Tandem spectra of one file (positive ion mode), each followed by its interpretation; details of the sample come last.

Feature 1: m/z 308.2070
113.0599 = 1.000 <C6H9O2+ (C8H21NO4 lost)>;
263.1488 = 0.110 <C12H23O6+ (C2H7N lost)>;
270.2784 = 0.041;
308.2075 = 0.110 <C14H30NO6+ precursor>
Annotation: Ion formula probably C14H30NO6+. (p = 0.89). It comes off at 2.8 min.

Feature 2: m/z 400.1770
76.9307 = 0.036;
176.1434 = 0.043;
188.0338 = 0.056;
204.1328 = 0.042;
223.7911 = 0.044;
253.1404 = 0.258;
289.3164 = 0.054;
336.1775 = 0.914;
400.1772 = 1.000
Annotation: Ion C17H31NNaO6S+, likely [M+Na]+ of C17H31NO6S; structure open. It comes off at 3.5 min.

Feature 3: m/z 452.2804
81.0702 = 0.070 <C6H9+>;
105.0701 = 0.050 <C8H9+>;
119.0856 = 0.052 <C9H11+>;
133.1021 = 0.047 <C10H13+>;
135.1166 = 0.049 <C10H15+>;
147.1167 = 0.061 <C11H15+>;
150.0780 = 0.043;
161.1331 = 0.073 <C12H17+>;
215.0700 = 0.103 <C13H11O3+>;
219.0657 = 0.106 <C12H11O4+>;
233.0820 = 0.109 <C13H13O4+>;
261.1127 = 0.059 <C15H17O4+ (C13H21N lost)>;
435.2491 = 0.086;
452.2800 = 1.000 <C28H38NO4+ precursor>
Annotation: Ion formula probably C28H38NO4+. (p = 0.68). It comes off at 3.7 min.

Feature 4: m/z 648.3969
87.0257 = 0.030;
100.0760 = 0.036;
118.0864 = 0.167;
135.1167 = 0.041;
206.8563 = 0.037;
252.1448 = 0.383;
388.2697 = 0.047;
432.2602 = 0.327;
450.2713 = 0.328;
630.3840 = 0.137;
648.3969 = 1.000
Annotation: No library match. Ranked ion formulas (unconfirmed): C32H58NO12+ (90% of fragment height). Top candidate: [M+H]+ of C32H57NO12. If C32H58NO12+: main product ions: 630.3840 C32H56NO11+, 450.2713 C21H40NO9+, 432.2602 C21H38NO8+, 388.2697 C20H38NO6+, 252.1448 C10H22NO6+, 135.1167 C10H15+, 118.0864 C5H12NO2+, 100.0760 C5H10NO+. It comes off at 3.9 min.

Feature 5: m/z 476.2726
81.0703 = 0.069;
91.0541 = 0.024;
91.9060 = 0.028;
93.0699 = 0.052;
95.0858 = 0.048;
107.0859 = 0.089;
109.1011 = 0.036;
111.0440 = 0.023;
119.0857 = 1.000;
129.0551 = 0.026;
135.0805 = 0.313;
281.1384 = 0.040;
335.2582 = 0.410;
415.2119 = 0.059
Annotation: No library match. No confident formula. By mass alone: 135.0805 C9H11O+, 119.0857 C9H11+, 107.0859 C8H11+, 93.0699 C7H9+, 81.0703 C6H9+. It comes off at 4.4 min.

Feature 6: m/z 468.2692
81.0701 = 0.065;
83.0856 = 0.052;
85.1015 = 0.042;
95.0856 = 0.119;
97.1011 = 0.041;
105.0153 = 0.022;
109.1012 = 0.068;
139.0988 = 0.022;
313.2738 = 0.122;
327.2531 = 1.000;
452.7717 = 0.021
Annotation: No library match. No confident formula. By mass alone: 109.1012 C8H13+, 95.0856 C7H11+, 83.0856 C6H11+, 81.0701 C6H9+. It comes off at 4.8 min.

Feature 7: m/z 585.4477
80.9524 = 0.021;
115.0868 = 1.000 <C5H11N2O+>;
116.0710 = 0.112 <C5H10NO2+>;
121.1011 = 0.035;
195.0166 = 0.022;
217.1431 = 0.035;
237.2224 = 0.046 <C16H29O+>;
313.2160 = 0.024;
333.2905 = 0.101 <C21H37N2O+>;
351.3008 = 0.317 <C21H39N2O2+>;
352.2858 = 0.076 <C21H38NO3+>;
369.3127 = 0.162 <C21H41N2O3+>;
567.4420 = 0.048;
585.4490 = 0.360 <C32H61N2O7+ precursor>
Annotation: Ion C32H61N2O7+, likely [M+H]+ of C32H60N2O7; structure open. Likely class: Carboxylic acids and derivatives. (p = 0.75). It comes off at 5.2 min.

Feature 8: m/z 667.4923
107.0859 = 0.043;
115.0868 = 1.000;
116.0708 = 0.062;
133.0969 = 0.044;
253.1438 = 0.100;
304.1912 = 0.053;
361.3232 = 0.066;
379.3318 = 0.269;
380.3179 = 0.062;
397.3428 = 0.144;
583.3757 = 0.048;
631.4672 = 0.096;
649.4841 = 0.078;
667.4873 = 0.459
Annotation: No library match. No confident formula. By mass alone: 116.0708 C5H10NO2+, 115.0868 C5H11N2O+. It comes off at 5.8 min.

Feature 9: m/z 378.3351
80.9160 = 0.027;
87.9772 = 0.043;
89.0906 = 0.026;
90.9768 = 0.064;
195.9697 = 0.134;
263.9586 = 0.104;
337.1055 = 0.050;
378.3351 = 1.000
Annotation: Ion formula C22H45NNaO2+; adduct and structure open. This ion alone may not settle the call. It comes off at 6.7 min.

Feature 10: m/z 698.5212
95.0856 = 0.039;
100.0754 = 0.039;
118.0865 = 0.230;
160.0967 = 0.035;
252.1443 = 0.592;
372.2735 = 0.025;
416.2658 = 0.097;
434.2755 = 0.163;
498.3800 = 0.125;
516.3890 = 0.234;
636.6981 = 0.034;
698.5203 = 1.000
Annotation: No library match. Ranked ion formulas (unconfirmed): C39H72NO9+ (91% of fragment height). Top candidate: [M+H]+ of C39H71NO9. If C39H72NO9+: fragments: 516.3890 C28H54NO7+, 498.3800 C28H52NO6+, 434.2755 C21H40NO8+, 416.2658 C21H38NO7+, 252.1443 C10H22NO6+, 160.0967 C7H14NO3+, 118.0865 C5H12NO2+, 100.0754 C5H10NO+, 95.0856 C7H11+. It comes off at 7.6 min.

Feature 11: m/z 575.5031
79.0545 = 0.109 <C6H7+>;
81.0701 = 0.556 <C6H9+>;
83.0857 = 0.305 <C6H11+>;
85.1014 = 0.099 <C6H13+>;
93.0699 = 0.149 <C7H9+>;
95.0857 = 0.584 <C7H11+>;
97.1012 = 0.154 <C7H13+>;
107.0856 = 0.080 <C8H11+>;
109.1012 = 0.240 <C8H13+>;
121.1010 = 0.102 <C9H13+>;
123.1170 = 0.127 <C9H15+>;
135.1166 = 0.134 <C10H15+>;
163.1484 = 0.066 <C12H19+>;
575.5042 = 1.000 <C37H67O4+ precursor>
Annotation: Ion formula probably C37H67O4+. This spectrum alone may not be enough to confirm it. (p = 0.69). It comes off at 8.0 min.

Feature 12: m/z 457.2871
289.0984 = 0.159 <C16H18O3P+ (C12H24 lost)>;
345.1623 = 0.411 <C20H26O3P+ (C8H16 lost)>;
345.2014 = 0.034;
401.2246 = 1.000 <C24H34O3P+ (C4H8 lost)>;
433.0381 = 0.024;
457.2867 = 0.100 <C28H42O3P+ precursor>
Annotation: Ion C28H42O3P+, likely [M+H]+ of C28H41O3P; structure open. (p = 0.71). It comes off at 8.2 min.
Chance of each structure for C28H41O3P [M+H]+: CC(C)(C)c1cc(C(C)(C)C)c2op(O)oc3c(C(C)(C)C)cc(C(C)(C)C)cc3c2c1 0.27; something else 0.73

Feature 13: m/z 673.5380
84.0446 = 0.149 <C4H6NO+>;
106.0499 = 0.300 <C3H8NO3+>;
110.0601 = 0.241 <C6H8NO+>;
112.0758 = 0.351 <C6H10NO+>;
250.2526 = 0.136 <C17H32N+>;
278.2483 = 1.000 <C18H32NO+>;
296.2588 = 0.987 <C18H34NO2+>;
320.2592 = 0.196 <C20H34NO2+>;
365.2818 = 0.137;
366.2649 = 0.888 <C21H36NO4+>;
550.4835 = 0.298 <C34H64NO4+ (C3H9NO4 lost)>;
568.4963 = 0.382;
637.5157 = 0.403 <C37H69N2O6+ (2 H2O lost)>;
655.5265 = 0.683 <C37H71N2O7+ (H2O lost)>
Annotation: Ion C37H73N2O8+, likely [M+H]+ of C37H72N2O8; structure open. (p = 0.75). It comes off at 8.4 min.

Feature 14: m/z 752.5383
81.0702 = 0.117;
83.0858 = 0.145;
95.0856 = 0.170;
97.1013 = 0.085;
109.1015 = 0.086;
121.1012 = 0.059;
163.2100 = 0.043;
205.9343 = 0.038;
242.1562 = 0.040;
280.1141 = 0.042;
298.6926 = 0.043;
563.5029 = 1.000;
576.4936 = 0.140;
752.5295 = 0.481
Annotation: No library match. No confident formula. By mass alone: 121.1012 C9H13+, 109.1015 C8H13+, 97.1013 C7H13+, 95.0856 C7H11+, 83.0858 C6H11+, 81.0702 C6H9+. It comes off at 8.9 min.

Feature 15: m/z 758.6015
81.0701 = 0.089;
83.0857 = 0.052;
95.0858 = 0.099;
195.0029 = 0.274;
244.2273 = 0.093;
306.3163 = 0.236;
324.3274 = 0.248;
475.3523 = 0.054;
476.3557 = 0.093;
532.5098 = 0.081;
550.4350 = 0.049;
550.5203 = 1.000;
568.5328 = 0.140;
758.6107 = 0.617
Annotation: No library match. No confident formula. By mass alone: 95.0858 C7H11+, 83.0857 C6H11+, 81.0701 C6H9+. It comes off at 9.7 min.

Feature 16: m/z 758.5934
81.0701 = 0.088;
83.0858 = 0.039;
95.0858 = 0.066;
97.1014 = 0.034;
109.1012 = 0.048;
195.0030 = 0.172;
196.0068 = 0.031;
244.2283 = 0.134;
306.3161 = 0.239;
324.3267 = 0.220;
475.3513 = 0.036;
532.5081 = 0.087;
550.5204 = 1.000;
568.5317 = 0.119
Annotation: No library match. Ranked ion formulas (unconfirmed): C46H80NO7+ (81% of fragment height). Top candidate: [M+H]+ of C46H79NO7. If C46H80NO7+: fragment formulas: 568.5317 C35H70NO4+, 550.5204 C35H68NO3+, 532.5081 C35H66NO2+, 324.3267 C21H42NO+, 306.3161 C21H40N+, 244.2283 C14H30NO2+, 109.1012 C8H13+, 95.0858 C7H11+, 81.0701 C6H9+. It comes off at 9.7 min.

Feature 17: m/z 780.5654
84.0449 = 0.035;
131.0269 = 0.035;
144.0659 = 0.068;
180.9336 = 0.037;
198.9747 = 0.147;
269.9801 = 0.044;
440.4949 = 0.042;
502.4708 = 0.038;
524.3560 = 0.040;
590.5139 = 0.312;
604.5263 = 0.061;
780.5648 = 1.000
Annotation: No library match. No confident formula. By mass alone: 144.0659 C6H10NO3+, 84.0449 C4H6NO+. It comes off at 9.8 min.

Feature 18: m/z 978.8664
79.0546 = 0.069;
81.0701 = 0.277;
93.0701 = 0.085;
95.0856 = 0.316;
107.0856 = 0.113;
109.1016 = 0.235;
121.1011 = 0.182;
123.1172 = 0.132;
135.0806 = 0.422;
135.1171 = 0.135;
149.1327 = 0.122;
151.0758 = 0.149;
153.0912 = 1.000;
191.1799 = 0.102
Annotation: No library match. No confident formula. By mass alone: 153.0912 C9H13O2+, 151.0758 C9H11O2+, 149.1327 C11H17+, 135.1171 C10H15+, 135.0806 C9H11O+, 123.1172 C9H15+, 121.1011 C9H13+, 109.1016 C8H13+, 107.0856 C8H11+, 95.0856 C7H11+, 93.0701 C7H9+, 81.0701 C6H9+, 79.0546 C6H7+. It comes off at 10.6 min.

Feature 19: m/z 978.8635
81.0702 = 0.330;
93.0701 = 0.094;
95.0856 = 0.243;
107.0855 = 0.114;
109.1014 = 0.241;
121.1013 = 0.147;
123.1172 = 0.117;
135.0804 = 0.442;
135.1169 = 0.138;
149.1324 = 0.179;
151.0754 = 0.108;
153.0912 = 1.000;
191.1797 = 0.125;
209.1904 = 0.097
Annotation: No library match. No confident formula. By mass alone: 153.0912 C9H13O2+, 151.0754 C9H11O2+, 149.1324 C11H17+, 135.1169 C10H15+, 135.0804 C9H11O+, 123.1172 C9H15+, 121.1013 C9H13+, 109.1014 C8H13+, 107.0855 C8H11+, 95.0856 C7H11+, 93.0701 C7H9+, 81.0702 C6H9+. It comes off at 11.4 min.

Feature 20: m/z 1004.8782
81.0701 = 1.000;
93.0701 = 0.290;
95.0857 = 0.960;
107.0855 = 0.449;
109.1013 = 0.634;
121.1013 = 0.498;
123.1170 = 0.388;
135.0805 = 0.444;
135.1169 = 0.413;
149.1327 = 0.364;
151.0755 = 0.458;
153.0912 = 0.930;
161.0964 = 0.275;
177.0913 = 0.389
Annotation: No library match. No confident formula. By mass alone: 153.0912 C9H13O2+, 151.0755 C9H11O2+, 149.1327 C11H17+, 135.1169 C10H15+, 135.0805 C9H11O+, 123.1170 C9H15+, 121.1013 C9H13+, 109.1013 C8H13+, 107.0855 C8H11+, 95.0857 C7H11+, 93.0701 C7H9+, 81.0701 C6H9+. It comes off at 11.7 min.

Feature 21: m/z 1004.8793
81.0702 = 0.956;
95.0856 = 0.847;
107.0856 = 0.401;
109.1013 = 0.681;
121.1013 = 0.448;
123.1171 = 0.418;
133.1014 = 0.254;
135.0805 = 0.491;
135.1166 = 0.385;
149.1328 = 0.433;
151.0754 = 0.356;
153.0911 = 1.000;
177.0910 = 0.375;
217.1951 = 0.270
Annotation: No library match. No confident formula. By mass alone: 153.0911 C9H13O2+, 149.1328 C11H17+, 135.1166 C10H15+, 135.0805 C9H11O+, 133.1014 C10H13+, 123.1171 C9H15+, 121.1013 C9H13+, 109.1013 C8H13+, 107.0856 C8H11+, 95.0856 C7H11+, 81.0702 C6H9+. It comes off at 12.0 min.

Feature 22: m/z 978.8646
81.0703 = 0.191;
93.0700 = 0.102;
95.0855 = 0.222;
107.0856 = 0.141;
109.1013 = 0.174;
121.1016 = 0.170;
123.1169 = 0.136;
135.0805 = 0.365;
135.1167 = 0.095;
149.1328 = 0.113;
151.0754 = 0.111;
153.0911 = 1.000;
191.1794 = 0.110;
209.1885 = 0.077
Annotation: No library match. No confident formula. By mass alone: 153.0911 C9H13O2+, 149.1328 C11H17+, 135.1167 C10H15+, 135.0805 C9H11O+, 123.1169 C9H15+, 121.1016 C9H13+, 109.1013 C8H13+, 107.0856 C8H11+, 95.0855 C7H11+, 93.0700 C7H9+, 81.0703 C6H9+. It comes off at 12.3 min.

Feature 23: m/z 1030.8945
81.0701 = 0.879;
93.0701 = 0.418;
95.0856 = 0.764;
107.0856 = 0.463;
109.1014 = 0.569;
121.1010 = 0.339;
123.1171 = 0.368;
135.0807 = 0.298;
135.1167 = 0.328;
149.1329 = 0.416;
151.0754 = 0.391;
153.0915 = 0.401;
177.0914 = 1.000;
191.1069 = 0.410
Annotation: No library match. No confident formula. By mass alone: 153.0915 C9H13O2+, 151.0754 C9H11O2+, 149.1329 C11H17+, 135.1167 C10H15+, 135.0807 C9H11O+, 123.1171 C9H15+, 121.1010 C9H13+, 109.1014 C8H13+, 107.0856 C8H11+, 95.0856 C7H11+, 93.0701 C7H9+, 81.0701 C6H9+. It comes off at 13.0 min.

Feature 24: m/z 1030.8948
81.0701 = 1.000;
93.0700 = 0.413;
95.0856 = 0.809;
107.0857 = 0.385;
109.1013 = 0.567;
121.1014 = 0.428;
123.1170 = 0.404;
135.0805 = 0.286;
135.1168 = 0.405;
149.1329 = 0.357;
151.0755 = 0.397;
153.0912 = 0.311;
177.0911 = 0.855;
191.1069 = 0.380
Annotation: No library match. No confident formula. By mass alone: 153.0912 C9H13O2+, 151.0755 C9H11O2+, 149.1329 C11H17+, 135.1168 C10H15+, 135.0805 C9H11O+, 123.1170 C9H15+, 121.1014 C9H13+, 109.1013 C8H13+, 107.0857 C8H11+, 95.0856 C7H11+, 93.0700 C7H9+, 81.0701 C6H9+. It comes off at 13.5 min.

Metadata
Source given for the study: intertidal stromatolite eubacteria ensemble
Mass spectrometer: Q Exactive
Preparation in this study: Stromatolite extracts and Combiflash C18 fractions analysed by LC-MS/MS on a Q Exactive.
This injection: setting: intertidal pool
Dataset: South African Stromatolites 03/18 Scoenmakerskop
